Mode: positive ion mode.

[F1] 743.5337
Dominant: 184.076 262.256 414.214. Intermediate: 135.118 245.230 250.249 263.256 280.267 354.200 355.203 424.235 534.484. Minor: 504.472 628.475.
Tentative composition C40H76N2O8P+. Much of the strong signal is not assigned to this ion. Elutes at 14.2 min.

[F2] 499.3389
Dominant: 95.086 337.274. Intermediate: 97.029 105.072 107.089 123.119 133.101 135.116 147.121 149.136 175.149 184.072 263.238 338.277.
Ion C29H48NaO5+, likely [M+Na]+ of C29H48O5; structure open. This scan alone may not settle the call. Elutes at 7.3 min.
Peak assignments: 263.238: C18H31O+; 175.149: C13H19+; 133.101: C10H13+; 97.029: C5H5O2+; 95.086: C7H11+
Chance of each structure for C29H48O5 [M+Na]+: CC1=C(C)C(=O)C(CCC(C)(O)CCCC(C)CCCC(C)CCCC(C)C(=O)O)=C(C)C1=O, p=0.15; Cc1c(C)c2c(c(C)c1O)CCC(C)(CCCC(C)CCCC(C)(O)CCCC(C)C(=O)O)O2 (in silico), p=0.10; other, p=0.75

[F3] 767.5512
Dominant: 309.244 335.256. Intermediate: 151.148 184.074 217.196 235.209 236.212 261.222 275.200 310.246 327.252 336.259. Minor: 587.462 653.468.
Tentative composition C44H80O8P+. Elutes at 12.6 min.
Peak assignments: 653.468: C41H66O4P+; 335.256: C21H35O3+; 327.252: C19H35O4+; 309.244: C19H33O3+; 275.200: C18H27O2+; 261.222: C18H29O+; 217.196: C16H25+; 151.148: C11H19+

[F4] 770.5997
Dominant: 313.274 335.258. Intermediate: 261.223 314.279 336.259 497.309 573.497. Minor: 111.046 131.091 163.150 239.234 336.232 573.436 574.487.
Tentative composition C44H85NO7P+. Elutes at 16.0 min.
Peak assignments: 335.258: C21H35O3+; 313.274: C19H37O3+; 261.223: C18H29O+; 239.234: C16H31O+

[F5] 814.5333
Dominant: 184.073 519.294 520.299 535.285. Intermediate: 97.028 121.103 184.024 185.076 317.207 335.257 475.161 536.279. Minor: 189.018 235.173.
Tentative composition C45H78NNaO8P+. This ion alone may not settle the call. Elutes at 12.1 min.
Peak assignments: 317.207: C18H30NaO3+; 184.024: C7H6NO5+; 97.028: C5H5O2+

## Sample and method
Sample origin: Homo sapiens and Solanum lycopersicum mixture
Mass spectrometer: maXis
Study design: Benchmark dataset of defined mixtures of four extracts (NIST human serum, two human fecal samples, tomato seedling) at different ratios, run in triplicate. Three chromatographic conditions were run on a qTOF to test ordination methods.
Extract: 70/30 methanol/water, SPE Oasis HLB
Serum percent: 0
Material: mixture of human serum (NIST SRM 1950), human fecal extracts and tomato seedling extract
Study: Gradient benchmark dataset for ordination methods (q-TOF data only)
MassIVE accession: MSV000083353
